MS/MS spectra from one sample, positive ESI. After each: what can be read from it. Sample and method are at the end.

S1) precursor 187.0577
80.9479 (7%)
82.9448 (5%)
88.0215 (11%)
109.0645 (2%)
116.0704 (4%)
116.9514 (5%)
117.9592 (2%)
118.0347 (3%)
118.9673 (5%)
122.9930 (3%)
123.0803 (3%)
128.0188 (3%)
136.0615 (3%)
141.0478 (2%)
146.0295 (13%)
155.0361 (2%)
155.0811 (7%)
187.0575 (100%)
Low-mass fragments fit 136.0615 C5H6N5+. Often a marker: 136.0615 (protonated adenine); isomers are possible. RT = 0.9 min

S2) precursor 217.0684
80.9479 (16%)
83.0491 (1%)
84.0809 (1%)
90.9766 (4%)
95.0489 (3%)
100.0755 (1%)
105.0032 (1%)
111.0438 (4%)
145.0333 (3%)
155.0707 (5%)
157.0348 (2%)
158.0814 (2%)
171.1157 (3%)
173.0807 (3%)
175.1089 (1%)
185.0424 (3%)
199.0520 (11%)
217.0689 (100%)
Reads as inorganic or metal-containing ion. A better scan would help confirm this. RT = 0.9 min

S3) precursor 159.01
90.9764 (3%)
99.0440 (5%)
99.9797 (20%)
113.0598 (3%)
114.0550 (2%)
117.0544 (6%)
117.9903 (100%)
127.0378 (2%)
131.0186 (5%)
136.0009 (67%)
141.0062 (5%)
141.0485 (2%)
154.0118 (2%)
Low-mass fragments fit 99.0440 C5H7O2+. RT = 0.9 min

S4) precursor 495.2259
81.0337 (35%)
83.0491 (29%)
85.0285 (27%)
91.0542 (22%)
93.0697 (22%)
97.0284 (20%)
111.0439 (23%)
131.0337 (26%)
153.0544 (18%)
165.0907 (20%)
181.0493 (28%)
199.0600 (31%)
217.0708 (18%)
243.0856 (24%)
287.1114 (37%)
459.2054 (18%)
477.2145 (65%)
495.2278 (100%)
Low-mass fragments fit 153.0544 C8H9O3+, 131.0337 C5H7O4+, 111.0439 C6H7O2+, 97.0284 C5H5O2+, 93.0697 C7H9+, 91.0542 C7H7+, 85.0285 C4H5O2+, 83.0491 C5H7O+, 81.0337 C5H5O+. Often a marker: 91.0542 (benzyl or tropylium); isomers are possible. RT = 0.9 min

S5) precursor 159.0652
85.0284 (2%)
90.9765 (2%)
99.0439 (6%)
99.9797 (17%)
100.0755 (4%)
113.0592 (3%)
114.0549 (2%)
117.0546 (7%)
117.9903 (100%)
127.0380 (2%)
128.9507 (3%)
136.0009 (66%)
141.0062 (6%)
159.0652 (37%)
Low-mass fragments fit 117.0546 C5H9O3+, 99.0439 C5H7O2+. RT = 0.9 min

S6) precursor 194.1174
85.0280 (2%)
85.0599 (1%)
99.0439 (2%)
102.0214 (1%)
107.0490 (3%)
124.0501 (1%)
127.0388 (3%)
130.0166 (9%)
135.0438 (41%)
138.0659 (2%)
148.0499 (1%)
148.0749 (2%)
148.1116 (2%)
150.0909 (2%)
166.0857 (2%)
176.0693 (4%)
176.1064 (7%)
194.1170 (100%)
Low-mass fragments fit 107.0490 C7H7O+, 99.0439 C5H7O2+. RT = 0.9 min

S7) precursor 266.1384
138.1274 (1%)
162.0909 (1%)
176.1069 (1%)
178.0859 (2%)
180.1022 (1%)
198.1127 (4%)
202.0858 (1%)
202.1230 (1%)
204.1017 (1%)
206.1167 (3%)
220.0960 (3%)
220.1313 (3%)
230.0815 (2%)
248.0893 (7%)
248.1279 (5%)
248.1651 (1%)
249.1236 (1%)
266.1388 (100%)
Low-mass fragments fit 138.1274 C9H16N+. RT = 0.9 min

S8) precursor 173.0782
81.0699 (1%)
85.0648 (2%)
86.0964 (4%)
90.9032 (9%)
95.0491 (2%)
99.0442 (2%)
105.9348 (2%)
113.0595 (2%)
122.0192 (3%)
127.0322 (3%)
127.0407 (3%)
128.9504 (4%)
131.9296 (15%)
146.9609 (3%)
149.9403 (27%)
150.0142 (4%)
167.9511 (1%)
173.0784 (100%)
Low-mass fragments fit 99.0442 C5H7O2+. RT = 0.9 min

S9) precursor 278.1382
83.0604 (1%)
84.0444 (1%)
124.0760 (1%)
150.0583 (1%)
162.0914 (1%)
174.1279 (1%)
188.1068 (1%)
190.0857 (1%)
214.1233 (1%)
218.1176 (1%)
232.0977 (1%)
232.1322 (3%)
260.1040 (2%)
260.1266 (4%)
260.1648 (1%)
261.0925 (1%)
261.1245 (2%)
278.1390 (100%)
Low-mass fragments fit 174.1279 C12H16N+, 124.0760 C7H10NO+, 84.0444 C4H6NO+, 83.0604 C4H7N2+. Often a marker: 84.0444 (glutamate or glutamine fragment); isomers are possible. RT = 1.0 min

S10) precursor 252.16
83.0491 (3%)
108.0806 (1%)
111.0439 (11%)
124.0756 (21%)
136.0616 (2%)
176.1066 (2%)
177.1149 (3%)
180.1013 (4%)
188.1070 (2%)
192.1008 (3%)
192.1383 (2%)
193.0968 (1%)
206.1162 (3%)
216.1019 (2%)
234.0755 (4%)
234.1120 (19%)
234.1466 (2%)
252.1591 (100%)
Low-mass fragments fit 124.0756 C7H10NO+, 111.0439 C6H7O2+, 108.0806 C7H10N+, 83.0491 C5H7O+. RT = 1.0 min

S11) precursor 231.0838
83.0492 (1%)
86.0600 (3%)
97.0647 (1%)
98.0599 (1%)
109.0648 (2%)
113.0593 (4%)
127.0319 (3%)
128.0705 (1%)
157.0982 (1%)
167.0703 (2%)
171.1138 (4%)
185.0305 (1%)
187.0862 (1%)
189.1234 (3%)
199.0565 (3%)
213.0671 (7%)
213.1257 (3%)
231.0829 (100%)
Low-mass fragments fit 128.0705 C6H10NO2+, 98.0599 C5H8NO+, 86.0600 C4H8NO+. RT = 1.0 min

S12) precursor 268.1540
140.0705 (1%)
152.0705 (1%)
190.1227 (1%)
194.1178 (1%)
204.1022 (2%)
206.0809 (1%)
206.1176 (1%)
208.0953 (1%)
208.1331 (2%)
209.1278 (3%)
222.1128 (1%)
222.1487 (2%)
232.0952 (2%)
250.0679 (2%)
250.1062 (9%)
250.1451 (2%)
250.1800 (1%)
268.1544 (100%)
Low-mass fragments fit 152.0705 C8H10NO2+, 140.0705 C7H10NO2+. RT = 1.1 min

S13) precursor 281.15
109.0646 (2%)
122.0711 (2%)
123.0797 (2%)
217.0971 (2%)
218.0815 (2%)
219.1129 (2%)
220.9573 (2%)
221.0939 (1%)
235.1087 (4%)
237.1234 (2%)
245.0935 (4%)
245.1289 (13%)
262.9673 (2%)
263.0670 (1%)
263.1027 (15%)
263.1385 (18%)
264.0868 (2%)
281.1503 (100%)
Low-mass fragments fit 122.0711 C6H8N3+, 109.0646 C7H9O+. RT = 1.1 min

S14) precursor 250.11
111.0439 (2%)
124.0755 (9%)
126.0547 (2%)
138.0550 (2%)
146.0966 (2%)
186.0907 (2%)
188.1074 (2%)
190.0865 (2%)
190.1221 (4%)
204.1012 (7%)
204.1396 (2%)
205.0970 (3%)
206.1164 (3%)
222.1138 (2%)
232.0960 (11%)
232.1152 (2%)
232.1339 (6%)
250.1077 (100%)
Probably not a sample metabolite as such: calcium adduct ion, CaC10H18N4O+. RT = 1.1 min

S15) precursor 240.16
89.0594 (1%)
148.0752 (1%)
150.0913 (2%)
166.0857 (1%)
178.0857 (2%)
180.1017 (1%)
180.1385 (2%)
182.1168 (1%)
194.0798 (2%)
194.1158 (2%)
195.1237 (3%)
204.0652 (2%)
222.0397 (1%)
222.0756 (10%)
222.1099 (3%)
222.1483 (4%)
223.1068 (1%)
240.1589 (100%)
Low-mass fragments fit 150.0913 C9H12NO+, 89.0594 C4H9O2+. RT = 1.1 min
